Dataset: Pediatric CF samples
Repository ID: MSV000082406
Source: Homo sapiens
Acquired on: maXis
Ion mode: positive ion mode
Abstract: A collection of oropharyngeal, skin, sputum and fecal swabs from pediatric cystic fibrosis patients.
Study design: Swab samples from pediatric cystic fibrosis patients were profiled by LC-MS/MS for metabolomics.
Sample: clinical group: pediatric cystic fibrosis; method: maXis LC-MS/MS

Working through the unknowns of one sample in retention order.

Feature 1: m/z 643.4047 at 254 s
133.0865|1.00 <C6H13O3+>;177.1100|0.57;89.0594|0.26 <C4H9O2+>;283.1702|0.25;221.1369|0.22 <C10H21O5+>;309.1876|0.15;175.0957|0.15 <C8H15O4+>;166.0852|0.12;210.1147|0.11;265.1633|0.09 <C12H25O6+>;327.2016|0.09 <C14H31O8+>;232.1297|0.08;254.1429|0.08;134.0912|0.08;295.7044|0.07;408.2294|0.07;638.3751|0.07;389.1876|0.07;167.1089|0.07;188.0979|0.07;434.2541|0.07;415.1237|0.06
-> Ion formula probably C34H59O11+. A better scan would help confirm this.

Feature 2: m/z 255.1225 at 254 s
105.0338|1.00 <C7H5O+>;149.0609|0.39;106.0390|0.15;121.0274|0.15 <C7H5O2+>;123.0783|0.14;149.0938|0.13;209.0707|0.12;81.0786|0.07;95.0493|0.06 <C6H7O+>;97.0628|0.06;172.0688|0.06;143.9952|0.06;107.1098|0.06;103.0598|0.06;203.0892|0.06;122.0744|0.05;173.0442|0.05 <C7H9O5+ (C6H10 lost)>;115.0578|0.05;156.0227|0.05;226.0636|0.05;137.0967|0.05 <C9H13O+>;230.9314|0.05
-> Ion C13H19O5+, likely [M+H]+ of C13H18O5; structure open. A better scan would help confirm this.
Candidates for C13H18O5 [M+H]+, with the chance of each: 2-[2-(2-hydroxyethoxy)ethoxy]ethyl benzoate, O=C(OCCOCCOCCO)c1ccccc1, p=35%; none of these, p=65%

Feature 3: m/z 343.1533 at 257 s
105.0338|1.00 <C7H5O+>;163.0748|0.42 <C10H11O2+>;215.0253|0.16;106.0426|0.15;161.0990|0.09;245.1920|0.08;237.1099|0.08;225.0657|0.08;253.0752|0.08;181.0488|0.07 <C9H9O4+>;78.0415|0.07;160.9972|0.07;191.0743|0.07;227.0246|0.06;161.0477|0.06;199.0093|0.06;248.9837|0.06;202.1080|0.06;247.1312|0.06 <C15H19O3+ (C5H4O2 lost)>;91.0546|0.06 <C7H7+>;179.0224|0.06;229.0157|0.06
-> Likely Di(propylene glycol) dibenzoate, CC(COCC(C)OC(=O)c1ccccc1)OC(=O)c1ccccc1 or a close isomer (C20H22O5, [M+H]+).
Candidates for C20H22O5 [M+H]+, with the chance of each: Di(propylene glycol) dibenzoate, CC(COCC(C)OC(=O)c1ccccc1)OC(=O)c1ccccc1, p=43%; 3-(2-benzoyloxypropoxy)propyl benzoate, CC(COCCCOC(=O)c1ccccc1)OC(=O)c1ccccc1, p=13%; 2-(2-benzoyloxypropoxy)propyl benzoate, CC(COC(=O)c1ccccc1)OCC(C)OC(=O)c1ccccc1, p=11%; none of these, p=33%

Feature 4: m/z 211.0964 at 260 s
105.0342|1.00 <C7H5O+>;77.0398|0.17;106.0353|0.11;95.0482|0.07 <C6H7O+>;149.0590|0.06 <C9H9O2+ (C2H6O2 lost)>;209.0672|0.06;95.0818|0.05;101.0213|0.05;119.0710|0.05;151.1099|0.05;147.0526|0.04;76.9257|0.04;143.0847|0.04;105.0681|0.04;115.0069|0.04
-> Tentatively 2-(2-Hydroxyethoxy)ethyl benzoate, O=C(OCCOCCO)c1ccccc1 (C11H14O4, [M+H]+). A better scan would help confirm this.
Candidates for C11H14O4 [M+H]+, with the chance of each: 2-(2-Hydroxyethoxy)ethyl benzoate, O=C(OCCOCCO)c1ccccc1, p=70%; none of these, p=30%

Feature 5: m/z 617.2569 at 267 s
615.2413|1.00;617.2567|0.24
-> Ion formula probably C30H42NaO12+. A better scan would help confirm this.

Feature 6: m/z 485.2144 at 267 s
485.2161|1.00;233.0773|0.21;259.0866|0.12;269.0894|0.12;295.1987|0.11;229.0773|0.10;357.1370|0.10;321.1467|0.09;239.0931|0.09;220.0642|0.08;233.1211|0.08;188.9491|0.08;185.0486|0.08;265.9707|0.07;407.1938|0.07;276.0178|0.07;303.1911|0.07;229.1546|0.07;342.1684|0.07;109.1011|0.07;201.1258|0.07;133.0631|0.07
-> Ion formula probably C25H34NaO8+. This ion alone may not settle the call.

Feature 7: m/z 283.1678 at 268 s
107.0490|1.00 <C7H7O+>;165.0719|0.25;168.0518|0.21;211.0738|0.16 <C14H11O2+ (C5H12 lost)>;108.0532|0.12;183.0782|0.12;115.0531|0.10 <C9H7+>;119.0845|0.10 <C9H11+>;215.0239|0.10;147.0818|0.09;202.0815|0.09;181.0318|0.08;152.0739|0.08;207.0808|0.08;181.0640|0.08 <C13H9O+>;149.1307|0.08;105.0299|0.08;133.0632|0.08;107.0253|0.08;192.8873|0.07;149.0673|0.06;263.1493|0.06
-> Ion formula probably C19H23O2+.

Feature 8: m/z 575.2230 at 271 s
365.1357|1.00;366.1364|0.25;337.1049|0.22;338.1106|0.13 <C18H19NaO5+•>;233.0801|0.09 <C13H13O4+>;261.1122|0.08 <C15H17O4+>;149.0578|0.07 <C7H10NaO2+>;277.1071|0.05 <C15H17O5+>;105.0333|0.05 <C7H5O+>;367.1891|0.04 <C23H27O4+>;365.1870|0.04
-> Ion C31H36NaO9+, likely [M+Na]+ of C31H36O9; structure open. A better scan would help confirm this.

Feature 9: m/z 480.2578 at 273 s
107.0485|1.00 <C7H7O+>;189.1281|0.33;283.1662|0.33;147.0821|0.16;131.0483|0.11 <C9H7O+>;233.0622|0.09;108.0504|0.08;251.0802|0.08;363.1789|0.07 <C20H27O6+>;273.1074|0.06;425.1886|0.06;135.0777|0.06;133.0656|0.06;444.5309|0.06;337.1028|0.05;239.0892|0.05;265.1567|0.05;356.9244|0.05;366.1947|0.05;195.0157|0.05;160.0616|0.05;293.0268|0.04
-> Tentatively OCC1OC(OC(CCCCc2ccc(O)cc2)CCc2ccc(O)cc2)C(O)C(O)C1O or a related isomer (C25H34O8, [M+NH4]+).
Candidates for C25H34O8 [M+NH4]+, with the chance of each: OCC1OC(OC(CCCCc2ccc(O)cc2)CCc2ccc(O)cc2)C(O)C(O)C1O, p=40%; OCC1OC(Oc2ccc(CCCCC(O)CCc3ccc(O)cc3)cc2)C(O)C(O)C1O, p=10%; none of these, p=50%

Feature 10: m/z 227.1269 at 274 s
105.0340|1.00 <C7H5O+>;149.0597|0.22 <C9H9O2+ (C3H10O2 lost)>;91.0569|0.21;123.0796|0.13 <C8H11O+>;135.1057|0.11;116.0719|0.10;107.0730|0.10;104.0643|0.09;77.0404|0.09;97.0649|0.09 <C6H9O+>;213.0943|0.08;134.0235|0.08;106.0387|0.08;135.0787|0.08;197.0087|0.08;206.0124|0.08;93.0720|0.07;137.0989|0.07;145.1023|0.07;160.9913|0.07;201.0406|0.06;199.0388|0.06
-> Ion formula probably C12H19O4+.

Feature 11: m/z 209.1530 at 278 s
105.0330|1.00 <C7H5O+>;99.0460|0.14;77.0395|0.13;91.0543|0.12 <C7H7+>;135.0853|0.09;105.0672|0.09;154.9390|0.09;103.0550|0.09;117.0864|0.09;179.0197|0.08;164.0218|0.08;107.0493|0.08 <C7H7O+>;107.0892|0.07;114.9560|0.07;119.0366|0.07;199.0474|0.07;97.0634|0.07;109.0606|0.06;132.9019|0.06;153.0292|0.06;146.9988|0.05;136.0361|0.05
-> Ion formula probably C13H21O2+.
Candidates for C13H20O2 [M+H]+, with the chance of each: 2-tert-butylperoxypropan-2-ylbenzene, CC(C)(C)OOC(C)(C)c1ccccc1, p=11%; 2,2-diethoxypropylbenzene, CCOC(C)(Cc1ccccc1)OCC, p=8%; 2-butan-2-ylperoxypropan-2-ylbenzene, CCC(C)OOC(C)(C)c1ccccc1, p=3%; none of these, p=78%

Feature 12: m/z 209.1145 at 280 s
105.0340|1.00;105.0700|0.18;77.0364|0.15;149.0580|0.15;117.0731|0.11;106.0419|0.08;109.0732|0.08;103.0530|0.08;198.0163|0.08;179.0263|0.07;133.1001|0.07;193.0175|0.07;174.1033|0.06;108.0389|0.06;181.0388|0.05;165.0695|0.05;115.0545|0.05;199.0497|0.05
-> Ion formula probably C10H18NaO3+. A better scan would help confirm this.

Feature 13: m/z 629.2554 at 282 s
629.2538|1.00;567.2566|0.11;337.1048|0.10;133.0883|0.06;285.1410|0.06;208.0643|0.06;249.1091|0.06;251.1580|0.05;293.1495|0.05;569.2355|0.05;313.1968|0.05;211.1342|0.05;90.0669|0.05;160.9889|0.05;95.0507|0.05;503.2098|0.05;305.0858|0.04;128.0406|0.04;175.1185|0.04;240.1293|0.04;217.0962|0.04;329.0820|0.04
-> Ion formula probably C31H42NaO12+. A better scan would help confirm this.

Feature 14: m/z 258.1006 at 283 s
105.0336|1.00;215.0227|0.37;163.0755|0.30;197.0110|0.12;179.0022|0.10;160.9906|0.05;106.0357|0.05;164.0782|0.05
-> Probably not a sample metabolite as such: calcium adduct ion, CaC10H20NO4+.

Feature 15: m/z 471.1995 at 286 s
261.1081|1.00 <C13H18NaO4+>;233.0784|0.17 <C11H14NaO4+>;262.1111|0.15;309.1466|0.13;162.0665|0.12 <C10H10O2+•>;137.0620|0.06;202.0993|0.05;255.0971|0.05 <C14H16NaO3+>;161.0608|0.04;157.0662|0.04;310.1576|0.04
-> Ion formula probably C24H32NaO8+. A better scan would help confirm this.

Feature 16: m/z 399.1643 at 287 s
149.0590|1.00 <C9H9O2+>;105.0338|0.39 <C7H5O+>;197.0159|0.12;137.0983|0.10;215.0234|0.10;267.0666|0.09;89.0619|0.08;211.0939|0.08;179.0005|0.07;160.9893|0.07;159.0696|0.07;293.0747|0.07;218.0151|0.06;295.0795|0.06;223.9503|0.05;211.0710|0.05 <C9H11N2O4+>;279.1198|0.05;145.0195|0.05;222.0329|0.05;263.1121|0.05 <C12H15N4O3+>;150.0618|0.05;226.9466|0.05
-> Ion formula probably C20H23N4O5+.

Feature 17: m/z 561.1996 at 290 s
323.0796|1.00;215.0224|0.69;313.0945|0.59;341.0879|0.47 <C19H12F3N2O+>;295.0868|0.32;261.1079|0.25;324.0827|0.23;277.0766|0.17;197.0107|0.16;179.0024|0.13;160.9895|0.12;262.1107|0.10;342.0912|0.09;314.0970|0.08;321.1689|0.07;296.0841|0.07;255.0591|0.06;326.0602|0.06 <C18H10F2NO3+>;216.0270|0.05;321.1323|0.05;323.1754|0.05;237.0414|0.05
-> Ion C29H29F4N2O5+, likely [M+H]+ of C29H28F4N2O5; structure open. A better scan would help confirm this.
Candidates for C29H28F4N2O5 [M+H]+, with the chance of each: COCCCOC(=O)Cc1ccc(C)cc1OCc1cc(-c2ccnc(CN)c2F)c2occ(C(F)(F)F)c2c1, p=21%; none of these, p=79%

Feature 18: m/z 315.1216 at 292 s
105.0340|1.00 <C7H5O+>;149.0599|0.98 <C9H9O2+>;106.0381|0.15;215.0202|0.10;239.0762|0.07;150.0623|0.07;123.0776|0.06;133.0675|0.04;221.0997|0.04
-> Tentatively Diethylene glycol dibenzoate, O=C(OCCOCCOC(=O)c1ccccc1)c1ccccc1 (C18H18O5, [M+H]+). Class: Benzene and substituted derivatives.
Candidates for C18H18O5 [M+H]+, with the chance of each: Diethylene glycol dibenzoate, O=C(OCCOCCOC(=O)c1ccccc1)c1ccccc1, p=66%; none of these, p=34%

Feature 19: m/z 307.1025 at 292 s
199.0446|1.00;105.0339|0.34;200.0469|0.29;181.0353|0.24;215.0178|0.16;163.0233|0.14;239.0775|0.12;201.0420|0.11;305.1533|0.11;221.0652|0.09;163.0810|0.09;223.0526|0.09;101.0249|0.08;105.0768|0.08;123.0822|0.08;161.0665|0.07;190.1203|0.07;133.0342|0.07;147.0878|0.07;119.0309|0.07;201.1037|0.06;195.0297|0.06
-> Candidate ion formulas, none certain: C13H15N4O5+ (score 0.43, explains 67%); C13H23O4S2+ (score 0.09, explains 45%).

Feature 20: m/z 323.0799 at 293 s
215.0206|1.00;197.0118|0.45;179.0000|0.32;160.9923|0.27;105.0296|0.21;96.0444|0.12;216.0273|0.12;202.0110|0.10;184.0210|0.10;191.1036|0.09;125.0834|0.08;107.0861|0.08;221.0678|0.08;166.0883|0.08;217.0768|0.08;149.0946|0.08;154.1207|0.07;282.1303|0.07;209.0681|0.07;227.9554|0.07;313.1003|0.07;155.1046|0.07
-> By mass alone: 107.0861 C8H11+, 96.0444 C5H6NO+.

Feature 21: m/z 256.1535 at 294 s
105.0338|1.00 <C7H5O+>;215.0215|0.30;197.0113|0.14;160.9908|0.11;106.0375|0.10;179.0006|0.08;202.0144|0.07;163.0746|0.07 <C10H11O2+ (C3H11NO2 lost)>;77.0397|0.04
-> Ion C13H22NO4+, likely [M+NH4]+ of C13H18O4; structure open. Class: Benzene and substituted derivatives.

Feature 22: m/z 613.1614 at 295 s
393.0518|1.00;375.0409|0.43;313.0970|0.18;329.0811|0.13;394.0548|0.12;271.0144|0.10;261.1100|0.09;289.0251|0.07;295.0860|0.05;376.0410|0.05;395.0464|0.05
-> Candidate ion formulas, none certain: C27H30N2NaO13+ (score 0.08, explains 94%).
